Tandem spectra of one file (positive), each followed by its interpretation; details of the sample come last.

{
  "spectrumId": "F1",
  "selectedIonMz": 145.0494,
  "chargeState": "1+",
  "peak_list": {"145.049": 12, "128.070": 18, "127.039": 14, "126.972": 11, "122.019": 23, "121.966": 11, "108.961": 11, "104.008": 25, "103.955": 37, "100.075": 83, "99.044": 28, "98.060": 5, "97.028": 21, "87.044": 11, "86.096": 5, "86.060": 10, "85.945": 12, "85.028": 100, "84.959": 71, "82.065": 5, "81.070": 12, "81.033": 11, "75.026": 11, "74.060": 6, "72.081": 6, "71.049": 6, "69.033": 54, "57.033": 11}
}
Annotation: Best ion formula, uncertain: C6H9O4+. Eluted at 97 s.

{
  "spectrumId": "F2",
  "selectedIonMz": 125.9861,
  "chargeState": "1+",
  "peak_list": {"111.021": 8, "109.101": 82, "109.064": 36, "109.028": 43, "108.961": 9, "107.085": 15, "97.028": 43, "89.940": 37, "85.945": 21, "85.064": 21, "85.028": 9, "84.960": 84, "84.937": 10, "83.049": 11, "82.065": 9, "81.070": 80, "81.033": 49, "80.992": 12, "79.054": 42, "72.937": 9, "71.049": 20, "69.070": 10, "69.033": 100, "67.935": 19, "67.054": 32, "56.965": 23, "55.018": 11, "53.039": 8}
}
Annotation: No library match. No formula scored well. Eluted at 97 s.

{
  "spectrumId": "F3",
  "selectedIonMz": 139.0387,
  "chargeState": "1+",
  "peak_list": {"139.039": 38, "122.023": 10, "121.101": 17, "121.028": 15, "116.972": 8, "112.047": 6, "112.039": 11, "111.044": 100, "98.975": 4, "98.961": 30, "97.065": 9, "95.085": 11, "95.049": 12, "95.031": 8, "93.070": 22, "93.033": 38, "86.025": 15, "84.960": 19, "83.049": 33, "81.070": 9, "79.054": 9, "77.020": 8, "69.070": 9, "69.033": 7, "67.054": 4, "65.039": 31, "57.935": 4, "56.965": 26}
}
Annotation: Ion C7H7O3+, likely [M+H]+ of C7H6O3; structure open. Estimated probability 0.74. Eluted at 97 s.
Peaks: 65.039: C5H5+ loss of C2H2O3 | 69.033: C4H5O+ loss of C3H2O2 | 83.049: C5H7O+ loss of C2O2 | 93.033: C6H5O+ loss of CH2O2 | 95.049: C6H7O+ loss of CO2 | 111.044: C6H7O2+ loss of CO | 121.028: C7H5O2+ loss of H2O | 139.039: precursor

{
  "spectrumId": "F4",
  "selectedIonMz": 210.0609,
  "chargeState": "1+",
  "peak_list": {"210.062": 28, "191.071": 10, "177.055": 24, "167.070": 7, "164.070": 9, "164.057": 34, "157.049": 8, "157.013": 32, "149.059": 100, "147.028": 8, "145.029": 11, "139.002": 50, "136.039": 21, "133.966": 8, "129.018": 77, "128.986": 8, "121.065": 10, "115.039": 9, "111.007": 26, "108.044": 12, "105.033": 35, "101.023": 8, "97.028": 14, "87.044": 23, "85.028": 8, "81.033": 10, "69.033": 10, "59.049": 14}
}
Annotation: Ion formula C6H12NO7+; adduct and structure open. Eluted at 98 s.

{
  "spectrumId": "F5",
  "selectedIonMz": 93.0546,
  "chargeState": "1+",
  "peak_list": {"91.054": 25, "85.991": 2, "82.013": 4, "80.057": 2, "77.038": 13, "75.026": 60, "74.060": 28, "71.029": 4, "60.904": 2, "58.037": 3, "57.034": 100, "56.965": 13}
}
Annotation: Best ion formula, uncertain: C3H9O3+. This spectrum alone may not be enough to confirm it. Some main peaks are unassigned, so the spectrum may be mixed. Eluted at 98 s.

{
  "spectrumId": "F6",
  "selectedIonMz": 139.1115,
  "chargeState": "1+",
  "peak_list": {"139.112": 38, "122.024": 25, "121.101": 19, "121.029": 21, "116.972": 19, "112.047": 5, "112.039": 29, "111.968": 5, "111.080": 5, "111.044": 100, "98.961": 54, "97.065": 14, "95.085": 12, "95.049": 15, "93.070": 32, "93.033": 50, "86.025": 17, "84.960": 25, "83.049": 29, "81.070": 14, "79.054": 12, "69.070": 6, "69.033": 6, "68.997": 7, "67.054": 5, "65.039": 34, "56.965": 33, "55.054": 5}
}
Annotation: Ion formula C9H15O+; adduct and structure open. Some main peaks are unassigned, so the spectrum may be mixed. Eluted at 100 s.

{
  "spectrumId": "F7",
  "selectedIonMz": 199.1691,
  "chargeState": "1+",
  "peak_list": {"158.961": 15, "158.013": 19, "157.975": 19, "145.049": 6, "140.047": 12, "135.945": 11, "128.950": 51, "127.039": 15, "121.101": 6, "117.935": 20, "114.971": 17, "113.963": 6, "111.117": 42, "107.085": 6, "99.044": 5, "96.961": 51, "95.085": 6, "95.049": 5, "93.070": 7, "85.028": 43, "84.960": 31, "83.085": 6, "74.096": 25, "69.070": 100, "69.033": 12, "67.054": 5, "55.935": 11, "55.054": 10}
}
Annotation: Best ion formula, uncertain: C12H23O2+. A better scan would help confirm this. Some main peaks are unassigned, so the spectrum may be mixed. Eluted at 100 s.

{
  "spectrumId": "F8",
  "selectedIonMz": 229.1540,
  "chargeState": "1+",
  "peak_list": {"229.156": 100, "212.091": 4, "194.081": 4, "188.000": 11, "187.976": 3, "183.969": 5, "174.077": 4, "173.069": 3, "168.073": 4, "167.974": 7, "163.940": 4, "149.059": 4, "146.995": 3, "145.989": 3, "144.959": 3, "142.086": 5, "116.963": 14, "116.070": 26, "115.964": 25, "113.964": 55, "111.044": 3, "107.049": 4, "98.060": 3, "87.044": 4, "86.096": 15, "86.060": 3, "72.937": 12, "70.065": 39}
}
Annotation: Ion C11H21N2O3+, likely [M+H]+ of C11H20N2O3; structure open. Eluted at 101 s.

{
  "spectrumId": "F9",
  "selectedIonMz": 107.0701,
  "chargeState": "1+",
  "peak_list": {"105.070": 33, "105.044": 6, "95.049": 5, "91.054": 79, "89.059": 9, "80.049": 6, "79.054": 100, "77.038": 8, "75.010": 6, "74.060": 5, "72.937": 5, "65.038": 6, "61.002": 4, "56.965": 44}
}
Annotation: Ion formula C4H11O3+; adduct and structure open. Some main peaks are unassigned, so the spectrum may be mixed. Eluted at 101 s.

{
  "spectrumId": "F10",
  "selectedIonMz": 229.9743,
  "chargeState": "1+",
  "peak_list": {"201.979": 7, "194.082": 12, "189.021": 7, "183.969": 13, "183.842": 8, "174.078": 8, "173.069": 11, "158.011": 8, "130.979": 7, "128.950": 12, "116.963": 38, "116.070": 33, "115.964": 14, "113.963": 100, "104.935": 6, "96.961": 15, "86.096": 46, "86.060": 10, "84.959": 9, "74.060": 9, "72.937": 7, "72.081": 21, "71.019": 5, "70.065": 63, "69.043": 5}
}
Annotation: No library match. No formula scored well. Precursor loses CH2O2 to 183.969. Eluted at 101 s.

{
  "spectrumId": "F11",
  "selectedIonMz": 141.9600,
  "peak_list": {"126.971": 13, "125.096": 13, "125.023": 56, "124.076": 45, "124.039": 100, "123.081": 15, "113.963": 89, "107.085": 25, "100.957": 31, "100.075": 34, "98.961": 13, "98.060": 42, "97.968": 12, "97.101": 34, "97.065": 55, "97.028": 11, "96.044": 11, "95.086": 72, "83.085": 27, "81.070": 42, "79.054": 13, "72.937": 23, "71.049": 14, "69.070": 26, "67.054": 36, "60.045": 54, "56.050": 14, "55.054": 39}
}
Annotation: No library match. No formula scored well. Eluted at 102 s.

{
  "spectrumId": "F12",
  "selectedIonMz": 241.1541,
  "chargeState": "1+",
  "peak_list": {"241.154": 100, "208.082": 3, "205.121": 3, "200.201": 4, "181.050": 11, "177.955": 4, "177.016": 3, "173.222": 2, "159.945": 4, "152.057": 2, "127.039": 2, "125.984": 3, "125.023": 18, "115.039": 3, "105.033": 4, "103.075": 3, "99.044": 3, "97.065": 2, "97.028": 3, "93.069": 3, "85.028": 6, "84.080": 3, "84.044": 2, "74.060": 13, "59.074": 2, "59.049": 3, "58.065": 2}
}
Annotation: Best ion formula, uncertain: C12H21N2O3+. Estimated probability 0.63. Eluted at 103 s.
Peaks: 58.065: C3H8N+ | 59.049: C3H7O+ | 74.060: C3H8NO+ | 84.044: C4H6NO+ | 84.080: C5H10N+ | 85.028: C4H5O2+ | 93.069: C7H9+ | 97.028: C5H5O2+ | 97.065: C6H9O+ | 99.044: C5H7O2+ | 103.075: C5H11O2+ | 105.033: C7H5O+ | 115.039: C5H7O3+ | 125.023: C6H5O3+ | 127.039: C6H7O3+ | 152.057: C7H8N2O2+• | 241.154: precursor

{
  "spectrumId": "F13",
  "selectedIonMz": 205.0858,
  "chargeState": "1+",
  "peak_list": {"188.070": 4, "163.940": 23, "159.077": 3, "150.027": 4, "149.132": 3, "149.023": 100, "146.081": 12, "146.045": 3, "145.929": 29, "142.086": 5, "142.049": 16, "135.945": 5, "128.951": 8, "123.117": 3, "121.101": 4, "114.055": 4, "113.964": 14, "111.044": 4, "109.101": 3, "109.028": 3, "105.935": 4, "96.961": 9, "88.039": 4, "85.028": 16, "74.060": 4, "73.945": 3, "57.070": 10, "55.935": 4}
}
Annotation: Best ion formula, uncertain: C12H13O3+. Estimated probability 0.87. Eluted at 103 s.
Peaks: 57.070: C4H9+ | 85.028: C4H5O2+ | 149.023: C8H5O3+ loss of C4H8
Possible structures for C12H14O4 [M+H-H2O]+ (probability): 0.10 Monobutyl phthalate, CCCCOC(=O)c1ccccc1C(=O)O | 0.90 not listed

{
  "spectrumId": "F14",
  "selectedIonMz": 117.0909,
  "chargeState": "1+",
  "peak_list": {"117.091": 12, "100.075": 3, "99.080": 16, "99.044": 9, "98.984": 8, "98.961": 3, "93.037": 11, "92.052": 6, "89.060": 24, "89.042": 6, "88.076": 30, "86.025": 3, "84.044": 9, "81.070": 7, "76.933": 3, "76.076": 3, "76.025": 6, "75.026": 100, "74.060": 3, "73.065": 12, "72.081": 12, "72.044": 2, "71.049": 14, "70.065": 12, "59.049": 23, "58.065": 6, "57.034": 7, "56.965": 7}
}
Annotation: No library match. No formula scored well. Precursor loses H2O to 99.080, C2H4 to 89.060, C2H6O to 71.049. Fragments with one fitting formula: 99.080 C6H11O+, 89.060 C4H9O2+, 88.076 C4H10NO+, 73.065 C4H9O+, 72.081 C4H10N+, 71.049 C4H7O+, 70.065 C4H8N+, 59.049 C3H7O+, 58.065 C3H8N+, 57.034 C3H5O+. Eluted at 104 s.

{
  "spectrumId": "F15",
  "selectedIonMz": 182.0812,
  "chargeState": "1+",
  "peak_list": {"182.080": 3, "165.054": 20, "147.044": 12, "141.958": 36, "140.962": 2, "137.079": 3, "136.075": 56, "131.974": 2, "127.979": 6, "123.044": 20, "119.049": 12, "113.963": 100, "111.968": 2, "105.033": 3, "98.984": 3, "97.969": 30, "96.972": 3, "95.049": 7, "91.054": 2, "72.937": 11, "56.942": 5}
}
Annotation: Ion formula C9H12NO3+; adduct and structure open. Some main peaks are unassigned, so the spectrum may be mixed. Eluted at 105 s.

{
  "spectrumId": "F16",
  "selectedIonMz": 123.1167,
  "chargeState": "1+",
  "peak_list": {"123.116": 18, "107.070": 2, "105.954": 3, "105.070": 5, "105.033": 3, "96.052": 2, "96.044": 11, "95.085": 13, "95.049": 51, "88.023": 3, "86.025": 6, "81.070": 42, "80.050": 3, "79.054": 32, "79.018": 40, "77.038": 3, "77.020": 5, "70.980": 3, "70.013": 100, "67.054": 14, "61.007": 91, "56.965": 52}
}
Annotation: Best ion formula, uncertain: C9H15+. This spectrum alone may not be enough to confirm it. Eluted at 105 s.

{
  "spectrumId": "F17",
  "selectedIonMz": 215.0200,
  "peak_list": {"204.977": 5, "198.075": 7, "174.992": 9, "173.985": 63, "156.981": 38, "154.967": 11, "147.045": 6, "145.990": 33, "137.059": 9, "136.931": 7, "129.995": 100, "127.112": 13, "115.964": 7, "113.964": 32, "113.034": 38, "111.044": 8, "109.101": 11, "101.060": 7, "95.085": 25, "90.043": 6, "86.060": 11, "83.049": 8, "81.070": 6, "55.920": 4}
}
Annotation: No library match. No formula scored well. Fragments with one fitting formula: 113.034 C4H5N2O2+, 111.044 C6H7O2+, 83.049 C5H7O+. Eluted at 107 s.

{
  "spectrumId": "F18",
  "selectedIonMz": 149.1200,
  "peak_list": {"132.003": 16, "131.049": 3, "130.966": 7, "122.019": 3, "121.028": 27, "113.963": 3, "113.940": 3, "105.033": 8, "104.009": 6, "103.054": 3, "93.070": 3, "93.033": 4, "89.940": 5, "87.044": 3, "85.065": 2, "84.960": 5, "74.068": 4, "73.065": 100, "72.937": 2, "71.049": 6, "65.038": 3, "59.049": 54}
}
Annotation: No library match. No formula scored well. Eluted at 107 s.

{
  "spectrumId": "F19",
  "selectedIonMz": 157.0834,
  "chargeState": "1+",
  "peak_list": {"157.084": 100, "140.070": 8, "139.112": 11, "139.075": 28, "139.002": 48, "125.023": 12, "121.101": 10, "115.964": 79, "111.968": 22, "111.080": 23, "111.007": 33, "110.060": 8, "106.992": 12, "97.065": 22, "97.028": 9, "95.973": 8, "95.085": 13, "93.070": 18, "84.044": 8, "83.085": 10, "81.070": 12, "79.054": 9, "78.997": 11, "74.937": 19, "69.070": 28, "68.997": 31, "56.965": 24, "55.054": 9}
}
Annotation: Ion formula C6H14NaO3+; adduct and structure open. This ion alone may not settle the call. Some main peaks are unassigned, so the spectrum may be mixed. Eluted at 107 s.

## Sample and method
The study covers: Bacteria, Fungi
MS platform: Q Exactive Plus
Extract: 50% methanol soak
Material: wood shavings extract
Method: reverse phase LC-MS/MS, Q Exactive Plus
Title: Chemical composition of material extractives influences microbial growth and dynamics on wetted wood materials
